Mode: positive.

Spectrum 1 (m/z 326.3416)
main peaks	326.3418 [C21H44NO+ precursor]
other peaks	88.0760 [C4H10NO+]	324.3263
Call: Likely formula C21H43NO ([M+H]+, ion C21H44NO+). Confidence 0.73. RT 582 s.
Candidates for C21H43NO [M+H]+, with the chance of each: 0.07 CCCCCCCCCCCCCCCCCNC(=O)CCC (in silico) | 0.04 4-heptadecylmorpholine, CCCCCCCCCCCCCCCCCN1CCOCC1 | 0.89 not listed

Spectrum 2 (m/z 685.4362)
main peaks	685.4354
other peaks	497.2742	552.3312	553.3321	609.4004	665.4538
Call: Ion formula probably C42H63NaO4P+. Another ion of the same compound would help confirm this. RT 703 s.

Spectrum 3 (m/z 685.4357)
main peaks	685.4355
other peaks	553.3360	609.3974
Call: Ion formula probably C42H63NaO4P+. Another ion of the same compound would help confirm this. RT 704 s.

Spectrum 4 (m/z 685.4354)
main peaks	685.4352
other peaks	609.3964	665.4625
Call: Ion formula probably C42H63NaO4P+. Another ion of the same compound would help confirm this. RT 706 s.

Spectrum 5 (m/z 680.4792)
main peaks	495.2658 [C30H40O4P+ loss of C12H27N]	496.2698	551.3279 [C34H48O4P+ loss of C8H19N]	552.3327	607.3898 [C38H56O4P+ loss of C4H11N]	608.3932	663.4520 [C42H64O4P+ loss of NH3]	664.4565
other peaks	439.2032 [C26H32O4P+]	440.2067	497.2688	553.3299	609.3970	665.4607
Call: Likely Tris(2,4-di-tert-butylphenyl)phosphate, CC(C)(C)c1ccc(OP(=O)(Oc2ccc(C(C)(C)C)cc2C(C)(C)C)Oc2ccc(C(C)(C)C)cc2C(C)(C)C)c(C(C)(C)C)c1 (C42H63O4P, [M+NH4]+). Likely class: Organic phosphoric acids and derivatives. Confidence 0.83. RT 706 s.
Candidates for C42H63O4P [M+NH4]+, with the chance of each: 0.83 Tris(2,4-di-tert-butylphenyl)phosphate, CC(C)(C)c1ccc(OP(=O)(Oc2ccc(C(C)(C)C)cc2C(C)(C)C)Oc2ccc(C(C)(C)C)cc2C(C)(C)C)c(C(C)(C)C)c1 | 0.17 not listed

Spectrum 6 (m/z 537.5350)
main peaks	282.2790 [C18H36NO+]	299.3050 [C18H39N2O+]
other peaks	281.2968 [C18H37N2+]	283.2827	284.2924	300.3084	310.3128	537.5333 [C34H69N2O2+ precursor]
Call: Tentatively N-[2-(hexadecanoylamino)ethyl]hexadecanamide, CCCCCCCCCCCCCCCC(=O)NCCNC(=O)CCCCCCCCCCCCCCC or a related isomer (C34H68N2O2, [M+H]+). Likely class: Fatty Acyls. Confidence 0.68. RT 718 s.
Candidates for C34H68N2O2 [M+H]+, with the chance of each: 0.68 N-[2-(hexadecanoylamino)ethyl]hexadecanamide, CCCCCCCCCCCCCCCC(=O)NCCNC(=O)CCCCCCCCCCCCCCC | 0.32 not listed

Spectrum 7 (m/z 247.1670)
main peaks	124.0874 [C6H10N3+ loss of C6H9N3]	148.0868 [C8H10N3+ loss of C4H9N3]
other peaks	107.0612 [C6H7N2+ loss of C6H12N4]	124.0480	125.0896	165.1139 [C8H13N4+ loss of C4H6N2]	189.1111
Call: Ion formula probably C12H19N6+. Confidence 0.74. RT 789 s.

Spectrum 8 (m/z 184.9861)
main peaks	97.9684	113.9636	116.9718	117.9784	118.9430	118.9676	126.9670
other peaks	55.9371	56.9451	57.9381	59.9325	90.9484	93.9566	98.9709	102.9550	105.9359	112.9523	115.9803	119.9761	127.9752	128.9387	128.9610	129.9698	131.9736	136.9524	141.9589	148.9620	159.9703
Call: Likely inorganic or metal-containing ion. Confidence 0.80. RT 797 s.

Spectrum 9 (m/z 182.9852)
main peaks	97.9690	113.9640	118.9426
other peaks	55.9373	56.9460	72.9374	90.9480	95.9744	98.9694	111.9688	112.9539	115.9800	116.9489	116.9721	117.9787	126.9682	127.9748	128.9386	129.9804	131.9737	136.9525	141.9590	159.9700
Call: Likely inorganic or metal-containing ion. Confidence 0.80. RT 801 s.

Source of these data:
Source given for the study: food metagenome
MS platform: maXis
Preparation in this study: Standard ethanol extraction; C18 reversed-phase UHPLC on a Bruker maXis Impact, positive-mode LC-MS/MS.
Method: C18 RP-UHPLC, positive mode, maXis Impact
Extract: ethanol
Material: chicken and gravy baby food
Dataset: GFOP - Food - Plate10 complex condiments
